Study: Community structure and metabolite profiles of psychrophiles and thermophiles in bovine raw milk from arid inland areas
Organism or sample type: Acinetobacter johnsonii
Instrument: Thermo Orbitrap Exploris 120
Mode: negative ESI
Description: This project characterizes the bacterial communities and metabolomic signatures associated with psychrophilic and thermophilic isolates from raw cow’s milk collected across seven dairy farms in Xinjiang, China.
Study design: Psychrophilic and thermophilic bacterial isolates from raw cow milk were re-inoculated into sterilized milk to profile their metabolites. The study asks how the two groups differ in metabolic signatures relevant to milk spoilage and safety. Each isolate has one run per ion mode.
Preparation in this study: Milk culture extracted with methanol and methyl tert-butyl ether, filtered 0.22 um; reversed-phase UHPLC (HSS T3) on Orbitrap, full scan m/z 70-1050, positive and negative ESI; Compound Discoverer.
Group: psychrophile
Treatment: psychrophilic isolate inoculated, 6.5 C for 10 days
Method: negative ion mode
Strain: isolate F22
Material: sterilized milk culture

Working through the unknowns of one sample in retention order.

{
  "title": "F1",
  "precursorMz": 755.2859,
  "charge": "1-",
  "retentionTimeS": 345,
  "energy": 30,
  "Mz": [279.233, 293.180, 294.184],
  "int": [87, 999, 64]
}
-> No formula scored well. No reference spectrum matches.

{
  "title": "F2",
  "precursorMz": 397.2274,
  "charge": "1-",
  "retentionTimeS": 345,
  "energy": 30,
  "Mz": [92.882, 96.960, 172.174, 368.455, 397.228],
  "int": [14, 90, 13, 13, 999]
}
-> Likely formula C18H38O7S ([M-H]-, ion C18H37O7S-). Class: Organic sulfuric acids and derivatives.
Chance of each structure for C18H38O7S [M-H]-: 30% 2-[2-(2-dodecoxyethoxy)ethoxy]ethyl hydrogen sulfate, CCCCCCCCCCCCOCCOCCOCCOS(=O)(=O)O; 8% 9,10,18-trihydroxyoctadecan-8-yl hydrogen sulfate, CCCCCCCC(OS(=O)(=O)O)C(O)C(O)CCCCCCCCO; 5% 1,10,11-trihydroxyoctadecan-9-yl hydrogen sulfate, CCCCCCCC(O)C(O)C(CCCCCCCCO)OS(=O)(=O)O; 57% something else
Peak formulas, by exact mass: 397.228 C18H37O7S- (precursor); 96.960 HO4S-

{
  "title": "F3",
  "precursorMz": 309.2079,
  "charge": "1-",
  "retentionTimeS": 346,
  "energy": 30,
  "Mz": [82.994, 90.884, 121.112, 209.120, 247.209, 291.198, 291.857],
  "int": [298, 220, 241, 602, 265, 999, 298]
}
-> Likely formula C18H30O4 ([M-H]-, ion C18H29O4-).

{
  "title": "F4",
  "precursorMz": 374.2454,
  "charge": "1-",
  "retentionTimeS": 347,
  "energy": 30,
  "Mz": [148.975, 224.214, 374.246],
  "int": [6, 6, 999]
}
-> Ion formula probably C21H32N3O3-. This ion alone may not settle the call.

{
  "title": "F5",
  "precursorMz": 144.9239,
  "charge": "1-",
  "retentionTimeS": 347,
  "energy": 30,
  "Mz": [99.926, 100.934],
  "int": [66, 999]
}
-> Likely inorganic or metal-containing ion. This scan alone may not settle the call.

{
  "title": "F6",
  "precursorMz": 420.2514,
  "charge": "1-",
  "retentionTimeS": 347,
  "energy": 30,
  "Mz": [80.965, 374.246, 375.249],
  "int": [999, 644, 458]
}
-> Ion formula C22H34N3O5-; adduct and structure open. This scan alone may not settle the call.

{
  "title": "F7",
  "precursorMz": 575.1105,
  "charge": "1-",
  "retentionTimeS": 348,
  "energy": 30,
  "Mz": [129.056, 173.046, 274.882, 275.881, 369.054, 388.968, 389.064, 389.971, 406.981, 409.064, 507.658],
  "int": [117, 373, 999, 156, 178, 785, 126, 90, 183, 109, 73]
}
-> Likely inorganic or metal-containing ion. The spectrum may be mixed.

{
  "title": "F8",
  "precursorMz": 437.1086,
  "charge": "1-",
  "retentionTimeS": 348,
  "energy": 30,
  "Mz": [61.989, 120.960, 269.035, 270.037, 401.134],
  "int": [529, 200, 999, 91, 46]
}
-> No formula scored well. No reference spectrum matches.

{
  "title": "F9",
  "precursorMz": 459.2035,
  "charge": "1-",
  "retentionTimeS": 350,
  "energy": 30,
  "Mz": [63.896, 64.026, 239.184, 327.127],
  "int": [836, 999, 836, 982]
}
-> Ion formula probably C25H31O8-. This scan alone may not settle the call. Much of the strong signal is not assigned to this ion.

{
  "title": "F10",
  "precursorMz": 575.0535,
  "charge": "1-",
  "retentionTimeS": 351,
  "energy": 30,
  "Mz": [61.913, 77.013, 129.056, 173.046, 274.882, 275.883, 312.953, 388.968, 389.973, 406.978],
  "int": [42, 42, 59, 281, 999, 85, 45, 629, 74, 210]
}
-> Likely inorganic or metal-containing ion.

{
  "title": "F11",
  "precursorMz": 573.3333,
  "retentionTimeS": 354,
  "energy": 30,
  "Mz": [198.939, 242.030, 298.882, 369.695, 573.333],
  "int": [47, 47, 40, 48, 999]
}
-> Ion formula probably C26H53O11S-. This scan alone may not settle the call.

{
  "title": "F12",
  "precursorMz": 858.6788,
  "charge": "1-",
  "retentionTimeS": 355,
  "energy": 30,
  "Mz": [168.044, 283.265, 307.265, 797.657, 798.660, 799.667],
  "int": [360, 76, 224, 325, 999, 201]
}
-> Ion formula probably C48H94N2O8P-. The selected precursor is its M+1 isotope peak.

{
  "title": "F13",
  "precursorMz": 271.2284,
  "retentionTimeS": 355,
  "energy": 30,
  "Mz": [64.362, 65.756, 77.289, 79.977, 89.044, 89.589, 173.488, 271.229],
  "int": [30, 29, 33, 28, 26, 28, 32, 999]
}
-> Ion formula C16H31O3-; adduct and structure open. This scan alone may not settle the call.

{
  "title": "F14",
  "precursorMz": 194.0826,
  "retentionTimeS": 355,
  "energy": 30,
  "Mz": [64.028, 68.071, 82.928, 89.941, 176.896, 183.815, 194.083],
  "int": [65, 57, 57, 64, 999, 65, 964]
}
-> Ion formula probably C10H12NO3-. Much of the strong signal is not assigned to this ion.

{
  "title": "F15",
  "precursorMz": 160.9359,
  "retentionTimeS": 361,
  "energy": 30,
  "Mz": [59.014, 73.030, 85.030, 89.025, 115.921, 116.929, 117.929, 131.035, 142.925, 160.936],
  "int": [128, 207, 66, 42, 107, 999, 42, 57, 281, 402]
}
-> Likely inorganic or metal-containing ion.

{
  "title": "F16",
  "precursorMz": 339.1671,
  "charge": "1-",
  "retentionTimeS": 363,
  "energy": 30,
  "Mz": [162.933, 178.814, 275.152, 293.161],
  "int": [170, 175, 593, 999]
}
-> Ion formula probably C15H31O4S2-.
Peak formulas, by exact mass: 293.161 C14H29O2S2- loss of CH2O2; 275.152 C14H27OS2- loss of CH2O2 + H2O

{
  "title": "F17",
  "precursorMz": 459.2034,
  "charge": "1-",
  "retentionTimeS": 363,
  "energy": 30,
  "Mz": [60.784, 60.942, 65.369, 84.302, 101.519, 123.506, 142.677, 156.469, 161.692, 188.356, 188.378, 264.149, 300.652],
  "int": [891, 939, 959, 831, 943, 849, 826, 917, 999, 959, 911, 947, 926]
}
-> Ion formula C25H31O8-; adduct and structure open. This scan alone may not settle the call. Much of the strong signal is not assigned to this ion.

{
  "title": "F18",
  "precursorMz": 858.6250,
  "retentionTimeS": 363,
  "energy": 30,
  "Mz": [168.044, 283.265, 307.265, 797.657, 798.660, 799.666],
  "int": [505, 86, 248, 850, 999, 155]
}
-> Ion formula probably C47H89NO10P-. The spectrum may be mixed.

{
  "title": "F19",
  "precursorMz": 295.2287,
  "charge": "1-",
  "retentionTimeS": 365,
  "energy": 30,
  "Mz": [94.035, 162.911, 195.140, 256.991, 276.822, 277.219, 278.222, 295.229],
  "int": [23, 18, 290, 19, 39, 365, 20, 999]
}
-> Likely formula C18H32O3 ([M-H]-, ion C18H31O3-). Class: Fatty Acyls.
Peak formulas, by exact mass: 295.229 C18H31O3- (precursor); 277.219 C18H29O2- loss of H2O; 195.140 C12H19O2- loss of C6H12O

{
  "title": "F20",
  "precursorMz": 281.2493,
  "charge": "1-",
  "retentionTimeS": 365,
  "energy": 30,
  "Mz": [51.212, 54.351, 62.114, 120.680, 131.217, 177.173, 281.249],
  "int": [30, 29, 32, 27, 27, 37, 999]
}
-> Ion formula C18H33O2-; adduct and structure open. This scan alone may not settle the call.

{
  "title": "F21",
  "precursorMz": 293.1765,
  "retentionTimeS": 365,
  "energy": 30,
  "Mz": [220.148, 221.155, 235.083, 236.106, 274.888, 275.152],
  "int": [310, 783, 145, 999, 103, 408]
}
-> Tentatively CC(C)(C)C1=CC(O)(CCC(=O)O)C=C(C(C)(C)C)C1=O or a related isomer (C17H26O4, [M-H]-).
Chance of each structure for C17H26O4 [M-H]-: 39% CC(C)(C)C1=CC(O)(CCC(=O)O)C=C(C(C)(C)C)C1=O; 10% 2-(3,5-ditert-butyl-4-hydroxyphenoxy)propanoic acid, CC(Oc1cc(C(C)(C)C)c(O)c(C(C)(C)C)c1)C(=O)O; 51% something else
Peak formulas, by exact mass: 236.106 C13H16O4-•; 221.155 C14H21O2- loss of C3H4O2; 220.148 C14H20O2-•

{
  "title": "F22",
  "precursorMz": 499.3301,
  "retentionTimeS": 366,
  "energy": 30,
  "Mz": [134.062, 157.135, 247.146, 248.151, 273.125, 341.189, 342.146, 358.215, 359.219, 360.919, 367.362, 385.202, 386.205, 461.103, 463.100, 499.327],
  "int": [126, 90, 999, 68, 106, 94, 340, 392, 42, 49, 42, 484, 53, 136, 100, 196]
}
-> Tentatively Adouetine X, CCC(C)C1N=C(O)C(NC(=O)C(CC(C)C)N(C)C)C(C(C)C)Oc2ccc(cc2)C=CN=C1O or a related isomer (C28H44N4O4, [M-H]-). The spectrum may be mixed.
Chance of each structure for C28H44N4O4 [M-H]-: 8% Adouetine X, CCC(C)C1N=C(O)C(NC(=O)C(CC(C)C)N(C)C)C(C(C)C)Oc2ccc(cc2)C=CN=C1O; 6% franganine, CC(C)CC1NC(=O)C(NC(=O)C(CC(C)C)N(C)C)C(C(C)C)Oc2ccc(cc2)C=CNC1=O; 86% something else
Peak formulas, by exact mass: 499.327 C28H43N4O4- (precursor); 385.202 C21H27N3O4-•; 358.215 C20H28N3O3- loss of C8H15NO; 342.146 C18H20N3O4- loss of C10H23N; 341.189 C20H25N2O3- loss of C8H18N2O; 273.125 C15H17N2O3-; 247.146 C14H19N2O2-; 157.135 C8H17N2O-; 134.062 C8H8NO-
